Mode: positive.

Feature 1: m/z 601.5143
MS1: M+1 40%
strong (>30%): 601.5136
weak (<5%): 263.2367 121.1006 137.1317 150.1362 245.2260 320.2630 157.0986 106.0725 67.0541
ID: Ion C39H69O4+, likely [M+H-H2O]+ of C39H70O5; structure open. Retention time: 11.5 min. Energy setting: 10.

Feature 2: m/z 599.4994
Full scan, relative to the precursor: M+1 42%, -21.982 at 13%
strong (>30%): 599.4993 [C39H67O4+ (precursor)]
weak (<5%): 107.0857 [C8H11+] 263.2343 [C18H31O+] 109.0995 81.0698 [C6H9+] 121.1010 [C9H13+] 137.1307 119.0832 79.0540 [C6H7+] 133.0997 [C10H13+]
ID: Ion formula probably C39H67O4+. Estimated probability 0.57. Retention time: 11.6 min. Energy setting: 10.

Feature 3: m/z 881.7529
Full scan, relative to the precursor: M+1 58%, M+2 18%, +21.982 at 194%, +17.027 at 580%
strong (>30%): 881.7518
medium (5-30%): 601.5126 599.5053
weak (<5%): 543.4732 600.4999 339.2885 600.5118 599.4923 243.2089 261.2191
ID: Ion formula probably C57H101O6+. Retention time: 11.6 min. Energy setting: 10.

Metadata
Acquired on: Waters SYNAPT G2-S
